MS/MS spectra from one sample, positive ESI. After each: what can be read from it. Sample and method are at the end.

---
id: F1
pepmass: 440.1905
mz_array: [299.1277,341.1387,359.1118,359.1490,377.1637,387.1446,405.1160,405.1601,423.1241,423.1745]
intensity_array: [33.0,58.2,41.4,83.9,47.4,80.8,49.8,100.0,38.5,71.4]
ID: C21H30NO9+; most likely C21H26O9 as [M+NH4]+. No structure assigned. Confidence 0.93. Retention 4.7 min.
Peak formulas, by exact mass: 299.1277 C18H19O4+ | 341.1387 C20H21O5+ | 359.1118 C19H19O7+ | 359.1490 C20H23O6+ | 387.1446 C21H23O7+

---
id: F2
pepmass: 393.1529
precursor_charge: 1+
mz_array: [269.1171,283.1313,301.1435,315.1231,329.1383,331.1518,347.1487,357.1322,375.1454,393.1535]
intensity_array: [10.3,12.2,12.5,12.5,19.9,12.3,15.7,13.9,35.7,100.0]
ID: Ion formula probably C20H25O8+. Confidence 0.63. Retention 5.2 min.
Peak formulas, by exact mass: 269.1171 C17H17O3+ | 301.1435 C18H21O4+ | 315.1231 C18H19O5+ | 329.1383 C19H21O5+ | 347.1487 C19H23O6+ | 357.1322 C20H21O6+ | 375.1454 C20H23O7+ | 393.1535 C20H25O8+ (precursor)

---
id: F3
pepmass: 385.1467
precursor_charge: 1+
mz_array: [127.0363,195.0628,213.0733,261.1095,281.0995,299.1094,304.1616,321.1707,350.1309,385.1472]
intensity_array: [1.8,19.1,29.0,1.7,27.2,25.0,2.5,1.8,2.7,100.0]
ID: Likely CC(O)CC(=O)OC(C)CC(=O)OC(C)CC(=O)OC(C)CC(=O)O (C16H26O9, [M+Na]+). Likely class: Carboxylic acids and derivatives. Confidence 0.78. Retention 6.2 min.
Structure candidates for C16H26O9 [M+Na]+, most likely first: CC(O)CC(=O)OC(C)CC(=O)OC(C)CC(=O)OC(C)CC(=O)O 78% | not listed 22%
Peak formulas, by exact mass: 127.0363 C4H8NaO3+ | 195.0628 C8H12NaO4+ | 213.0733 C8H14NaO5+ | 261.1095 C13H18NaO4+ | 281.0995 C12H18NaO6+ | 299.1094 C12H20NaO7+ | 385.1472 C16H26NaO9+ (precursor)

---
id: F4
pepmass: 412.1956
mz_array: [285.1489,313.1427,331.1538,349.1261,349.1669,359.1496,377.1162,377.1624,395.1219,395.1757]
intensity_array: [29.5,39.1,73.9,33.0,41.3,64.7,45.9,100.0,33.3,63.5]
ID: C20H30NO8+; most likely C20H26O8 as [M+NH4]+. No structure assigned. Retention 5.4 min.

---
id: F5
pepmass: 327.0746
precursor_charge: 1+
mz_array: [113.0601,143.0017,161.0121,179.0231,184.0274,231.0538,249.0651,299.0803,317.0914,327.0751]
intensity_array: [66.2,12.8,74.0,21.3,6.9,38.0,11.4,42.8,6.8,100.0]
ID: Reads as metal adduct ion. Confidence 0.53. Retention 8.5 min.

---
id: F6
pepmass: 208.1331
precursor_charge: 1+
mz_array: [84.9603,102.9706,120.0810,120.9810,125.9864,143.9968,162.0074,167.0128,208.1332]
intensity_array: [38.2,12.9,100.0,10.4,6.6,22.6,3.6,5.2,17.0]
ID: Ion formula probably C12H18NO2+. Confidence 0.81. Retention 7.2 min.
Peak formulas, by exact mass: 120.0810 C8H10N+ | 208.1332 C12H18NO2+ (precursor)

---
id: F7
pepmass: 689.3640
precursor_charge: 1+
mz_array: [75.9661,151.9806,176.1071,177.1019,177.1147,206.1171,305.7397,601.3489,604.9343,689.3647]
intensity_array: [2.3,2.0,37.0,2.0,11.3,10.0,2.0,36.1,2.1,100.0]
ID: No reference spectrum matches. Tentative formulas, best first: C36H53N2O11+ (67% of fragment height). Retention 6.4 min.

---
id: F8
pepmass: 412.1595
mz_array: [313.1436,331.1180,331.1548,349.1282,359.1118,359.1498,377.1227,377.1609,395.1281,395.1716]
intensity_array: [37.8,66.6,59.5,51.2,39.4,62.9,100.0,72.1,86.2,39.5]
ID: C19H26NO9+; most likely C19H22O9 as [M+NH4]+. No structure assigned. Confidence 0.90. Retention 4.7 min.
Peak formulas, by exact mass: 331.1180 C18H19O6+ | 349.1282 C18H21O7+ | 359.1118 C19H19O7+ | 377.1227 C19H21O8+

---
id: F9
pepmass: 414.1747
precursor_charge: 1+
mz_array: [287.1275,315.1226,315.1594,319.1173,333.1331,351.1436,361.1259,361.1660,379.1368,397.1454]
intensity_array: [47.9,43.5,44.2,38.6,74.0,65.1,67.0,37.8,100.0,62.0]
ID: C19H28NO9+; most likely C19H24O9 as [M+NH4]+. No structure assigned. Confidence 0.96. Retention 5.3 min.
Peak formulas, by exact mass: 287.1275 C17H19O4+ | 315.1226 C18H19O5+ | 319.1173 C17H19O6+ | 333.1331 C18H21O6+ | 351.1436 C18H23O7+

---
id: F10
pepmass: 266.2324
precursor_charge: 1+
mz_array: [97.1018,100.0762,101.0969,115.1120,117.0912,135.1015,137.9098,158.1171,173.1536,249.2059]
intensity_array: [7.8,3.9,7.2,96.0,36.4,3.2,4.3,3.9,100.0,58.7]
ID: Likely Tri(propylene glycol) butyl ether, CCCCOCC(C)OCC(C)OCC(C)O (C13H28O4, [M+NH4]+). Likely class: Organooxygen compounds. Confidence 0.71. Retention 8.0 min.
Structure candidates for C13H28O4 [M+NH4]+, most likely first: Tri(propylene glycol) butyl ether, CCCCOCC(C)OCC(C)OCC(C)O 71% | 3-[3-(3-butoxypropoxy)propoxy]propan-1-ol, CCCCOCCCOCCCOCCCO 8% | not listed 21%
Peak formulas, by exact mass: 97.1018 C7H13+ | 101.0969 C6H13O+ | 115.1120 C7H15O+ (piece *C(C)COCCCC) | 117.0912 C6H13O2+ (piece *CC(C)OCC(C)O) | 173.1536 C10H21O2+ (piece *C(C)COC(C)COCCCC) | 249.2059 C13H29O4+

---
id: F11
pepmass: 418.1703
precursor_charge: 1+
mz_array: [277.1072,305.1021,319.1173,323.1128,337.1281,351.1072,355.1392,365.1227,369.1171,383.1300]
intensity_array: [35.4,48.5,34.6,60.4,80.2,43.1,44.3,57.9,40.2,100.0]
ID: C18H28NO10+; most likely C18H24O10 as [M+NH4]+. No structure assigned. Confidence 0.94. Retention 5.0 min.
Peak formulas, by exact mass: 277.1072 C15H17O5+ | 305.1021 C16H17O6+ | 319.1173 C17H19O6+ | 323.1128 C16H19O7+ | 337.1281 C17H21O7+ | 351.1072 C17H19O8+ | 355.1392 C17H23O8+ | 365.1227 C18H21O8+ | 369.1171 C17H21O9+

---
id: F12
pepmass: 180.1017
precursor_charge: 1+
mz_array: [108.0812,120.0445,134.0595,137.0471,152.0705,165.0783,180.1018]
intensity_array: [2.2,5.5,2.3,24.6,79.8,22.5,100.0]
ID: [M+H]+ of C10H13NO2; best candidate, uncertain: ethyl 4-(methylamino)benzoate, CCOC(=O)c1ccc(NC)cc1. Likely class: Benzene and substituted derivatives. Confidence 0.54. Retention 8.1 min.
Structure candidates for C10H13NO2 [M+H]+, most likely first: ethyl 4-(methylamino)benzoate, CCOC(=O)c1ccc(NC)cc1 54% | not listed 46%
Peak formulas, by exact mass: 120.0445 C7H6NO+ | 137.0471 C7H7NO2+• | 152.0705 C8H10NO2+ | 165.0783 C9H11NO2+• | 180.1018 C10H14NO2+ (precursor)

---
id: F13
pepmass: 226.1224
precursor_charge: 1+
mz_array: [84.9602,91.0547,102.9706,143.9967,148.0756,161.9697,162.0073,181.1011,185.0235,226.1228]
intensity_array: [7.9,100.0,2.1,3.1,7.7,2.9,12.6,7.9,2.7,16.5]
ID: Ion formula probably C15H16NO+. Confidence 0.82. Retention 9.0 min.
Peak formulas, by exact mass: 91.0547 C7H7+ | 148.0756 C9H10NO+ | 181.1011 C14H13+ | 226.1228 C15H16NO+ (precursor)

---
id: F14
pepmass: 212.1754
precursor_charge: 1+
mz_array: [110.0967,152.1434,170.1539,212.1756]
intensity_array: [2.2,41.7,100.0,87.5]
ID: C11H22N3O+; most likely C11H21N3O as [M+H]+. No structure assigned. Confidence 0.82. Retention 5.5 min.
Peak formulas, by exact mass: 152.1434 C10H18N+ | 170.1539 C10H20NO+ | 212.1756 C11H22N3O+ (precursor)

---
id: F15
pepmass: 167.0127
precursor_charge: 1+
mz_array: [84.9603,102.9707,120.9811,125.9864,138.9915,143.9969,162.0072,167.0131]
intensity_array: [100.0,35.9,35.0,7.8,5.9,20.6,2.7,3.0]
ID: Reads as inorganic or metal-containing ion. Confidence 0.80. Retention 6.8 min.

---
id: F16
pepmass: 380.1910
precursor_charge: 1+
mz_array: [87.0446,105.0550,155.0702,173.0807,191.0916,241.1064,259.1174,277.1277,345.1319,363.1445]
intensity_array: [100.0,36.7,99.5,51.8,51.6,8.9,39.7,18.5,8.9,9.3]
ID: Likely CC(O)CC(=O)OC(C)CC(=O)OC(C)CC(=O)OC(C)CC(=O)O (C16H26O9, [M+NH4]+). Likely class: Carboxylic acids and derivatives. Confidence 0.71. Retention 6.2 min.
Structure candidates for C16H26O9 [M+NH4]+, most likely first: CC(O)CC(=O)OC(C)CC(=O)OC(C)CC(=O)OC(C)CC(=O)O 71% | not listed 29%
Peak formulas, by exact mass: 87.0446 C4H7O2+ | 105.0550 C4H9O3+ | 155.0702 C8H11O3+ | 173.0807 C8H13O4+ | 191.0916 C8H15O5+ | 259.1174 C12H19O6+ | 277.1277 C12H21O7+

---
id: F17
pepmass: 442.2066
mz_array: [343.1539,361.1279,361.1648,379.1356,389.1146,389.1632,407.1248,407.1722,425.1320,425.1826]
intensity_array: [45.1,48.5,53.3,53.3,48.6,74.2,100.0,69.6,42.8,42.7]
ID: C21H32NO9+; most likely C21H28O9 as [M+NH4]+. No structure assigned. Retention 5.1 min.

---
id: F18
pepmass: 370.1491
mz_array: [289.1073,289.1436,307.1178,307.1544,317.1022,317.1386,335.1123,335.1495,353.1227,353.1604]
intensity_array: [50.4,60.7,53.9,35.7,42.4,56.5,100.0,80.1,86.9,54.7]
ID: C17H24NO8+; most likely C17H20O8 as [M+NH4]+. No structure assigned. Confidence 0.87. Retention 4.9 min.
Peak formulas, by exact mass: 289.1073 C16H17O5+ | 307.1178 C16H19O6+ | 317.1022 C17H17O6+ | 335.1123 C17H19O7+ | 353.1227 C17H21O8+

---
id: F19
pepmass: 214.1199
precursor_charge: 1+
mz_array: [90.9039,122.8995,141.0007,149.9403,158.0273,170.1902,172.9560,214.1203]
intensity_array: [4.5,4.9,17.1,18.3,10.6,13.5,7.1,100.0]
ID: Ion formula C12H17NNaO+; adduct and structure open. Another ion of the same compound would help confirm this. Retention 7.8 min.

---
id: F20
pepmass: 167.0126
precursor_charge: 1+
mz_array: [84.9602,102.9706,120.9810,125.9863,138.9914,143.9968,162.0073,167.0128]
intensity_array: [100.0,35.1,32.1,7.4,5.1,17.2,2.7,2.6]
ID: Reads as inorganic or metal-containing ion. Confidence 0.80. Retention 7.9 min.

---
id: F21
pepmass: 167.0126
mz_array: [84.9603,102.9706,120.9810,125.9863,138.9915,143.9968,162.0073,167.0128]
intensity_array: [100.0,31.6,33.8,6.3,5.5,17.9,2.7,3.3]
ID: Reads as inorganic or metal-containing ion. Confidence 0.80. Retention 6.1 min.

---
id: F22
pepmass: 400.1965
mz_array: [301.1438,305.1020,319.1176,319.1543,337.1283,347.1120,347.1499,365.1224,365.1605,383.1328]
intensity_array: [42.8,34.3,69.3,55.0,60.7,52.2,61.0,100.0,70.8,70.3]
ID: C19H30NO8+; most likely C19H26O8 as [M+NH4]+. No structure assigned. Confidence 0.95. Retention 4.8 min.
Peak formulas, by exact mass: 301.1438 C18H21O4+ | 305.1020 C16H17O6+ | 319.1176 C17H19O6+ | 319.1543 C18H23O5+ | 337.1283 C17H21O7+ | 347.1499 C19H23O6+ | 365.1605 C19H25O7+

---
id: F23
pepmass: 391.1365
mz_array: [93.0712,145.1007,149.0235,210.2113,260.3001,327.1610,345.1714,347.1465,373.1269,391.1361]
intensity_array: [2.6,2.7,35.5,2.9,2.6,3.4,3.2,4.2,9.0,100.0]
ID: Ion formula probably C18H24NaO8+. Another ion of the same compound would help confirm this. Confidence 0.72. Retention 5.4 min.
Peak formulas, by exact mass: 145.1007 C11H13+ | 149.0235 C8H5O3+ | 347.1465 C17H24NaO6+ | 373.1269 C18H22NaO7+ | 391.1361 C18H24NaO8+ (precursor)

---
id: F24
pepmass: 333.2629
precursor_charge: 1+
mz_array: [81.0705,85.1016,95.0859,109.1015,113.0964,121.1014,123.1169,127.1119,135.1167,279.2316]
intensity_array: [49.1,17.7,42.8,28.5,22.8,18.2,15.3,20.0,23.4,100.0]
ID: C18H37O5+; most likely C18H36O5 as [M+H]+. No structure assigned. Likely class: Fatty Acyls. Confidence 1.00. Retention 8.9 min.
Structure candidates for C18H36O5 [M+H]+, most likely first: 9,11,12-trihydroxyoctadecanoic acid, CCCCCCC(O)C(O)CC(O)CCCCCCCC(=O)O 9% | 10,11,12-trihydroxyoctadecanoic acid, CCCCCCC(O)C(O)C(O)CCCCCCCCC(=O)O 6% | 9,10,12-trihydroxyoctadecanoic acid, CCCCCCC(O)CC(O)C(O)CCCCCCCC(=O)O 5% | not listed 80%
Peak formulas, by exact mass: 81.0705 C6H9+ | 85.1016 C6H13+ | 95.0859 C7H11+ | 109.1015 C8H13+ | 113.0964 C7H13O+ | 121.1014 C9H13+ | 123.1169 C9H15+ | 127.1119 C8H15O+ | 135.1167 C10H15+ | 279.2316 C18H31O2+

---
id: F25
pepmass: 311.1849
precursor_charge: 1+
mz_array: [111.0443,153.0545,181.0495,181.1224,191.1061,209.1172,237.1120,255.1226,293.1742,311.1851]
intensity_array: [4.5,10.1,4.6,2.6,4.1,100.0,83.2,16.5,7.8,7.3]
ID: C17H27O5+; most likely C17H26O5 as [M+H]+. No structure assigned. Confidence 0.83. Retention 9.2 min.
Peak formulas, by exact mass: 111.0443 C6H7O2+ | 153.0545 C8H9O3+ | 181.0495 C9H9O4+ | 191.1061 C12H15O2+ | 209.1172 C12H17O3+ | 237.1120 C13H17O4+ | 255.1226 C13H19O5+ | 293.1742 C17H25O4+ | 311.1851 C17H27O5+ (precursor)

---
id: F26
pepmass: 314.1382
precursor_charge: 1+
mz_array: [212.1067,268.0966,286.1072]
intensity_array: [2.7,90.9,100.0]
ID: Likely Coumarin 314, CCOC(=O)c1cc2cc3c4c(c2oc1=O)CCCN4CCC3 (C18H19NO4, [M+H]+). Likely class: Coumarins and derivatives. Confidence 0.88. Retention 9.5 min.
Structure candidates for C18H19NO4 [M+H]+, most likely first: Coumarin 314, CCOC(=O)c1cc2cc3c4c(c2oc1=O)CCCN4CCC3 88% | not listed 12%
Peak formulas, by exact mass: 268.0966 C16H14NO3+ | 286.1072 C16H16NO4+

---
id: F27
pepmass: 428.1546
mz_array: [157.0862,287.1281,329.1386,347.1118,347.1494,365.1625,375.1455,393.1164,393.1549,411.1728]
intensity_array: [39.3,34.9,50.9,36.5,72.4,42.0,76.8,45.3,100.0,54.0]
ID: C19H26NO10+; most likely C19H22O10 as [M+NH4]+. No structure assigned. Retention 4.8 min.

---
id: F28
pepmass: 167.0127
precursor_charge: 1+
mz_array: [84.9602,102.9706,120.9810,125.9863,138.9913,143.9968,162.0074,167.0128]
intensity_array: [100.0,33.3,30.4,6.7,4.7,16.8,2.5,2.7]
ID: Reads as inorganic or metal-containing ion. Confidence 0.80. Retention 8.4 min.

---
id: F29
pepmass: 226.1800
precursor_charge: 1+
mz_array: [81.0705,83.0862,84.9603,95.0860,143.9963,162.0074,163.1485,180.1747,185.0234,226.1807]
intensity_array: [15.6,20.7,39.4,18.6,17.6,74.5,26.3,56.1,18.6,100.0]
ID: Ion formula probably C13H24NO2+. Confidence 0.80. Retention 7.4 min.
Peak formulas, by exact mass: 81.0705 C6H9+ | 83.0862 C6H11+ | 95.0860 C7H11+ | 163.1485 C12H19+ | 180.1747 C12H22N+ | 226.1807 C13H24NO2+ (precursor)

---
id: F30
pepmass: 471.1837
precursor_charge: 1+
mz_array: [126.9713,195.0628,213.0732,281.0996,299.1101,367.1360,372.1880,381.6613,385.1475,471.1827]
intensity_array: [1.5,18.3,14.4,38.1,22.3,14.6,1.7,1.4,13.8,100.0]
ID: Likely CC(O)CC(=O)OC(C)CC(=O)OC(C)CC(=O)OC(C)CC(=O)OC(C)CC(=O)O (C20H32O11, [M+Na]+). Likely class: Carboxylic acids and derivatives. Confidence 0.78. Retention 7.2 min.
Structure candidates for C20H32O11 [M+Na]+, most likely first: CC(O)CC(=O)OC(C)CC(=O)OC(C)CC(=O)OC(C)CC(=O)OC(C)CC(=O)O 78% | not listed 22%
Peak formulas, by exact mass: 195.0628 C8H12NaO4+ | 213.0732 C8H14NaO5+ | 281.0996 C12H18NaO6+ | 299.1101 C12H20NaO7+ | 367.1360 C16H24NaO8+ | 385.1475 C16H26NaO9+ | 471.1827 C20H32NaO11+ (precursor)

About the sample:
Source given for the study: environmental samples
Mass spectrometer: Q Exactive
Preparation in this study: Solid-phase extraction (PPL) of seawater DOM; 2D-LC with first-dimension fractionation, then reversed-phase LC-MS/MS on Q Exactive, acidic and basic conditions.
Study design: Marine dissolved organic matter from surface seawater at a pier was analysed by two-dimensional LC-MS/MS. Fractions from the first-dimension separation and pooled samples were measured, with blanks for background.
Method: acidic mobile phase
Material: seawater dissolved organic matter
Setting: surface seawater, pier
Data set: 2D-DOM I
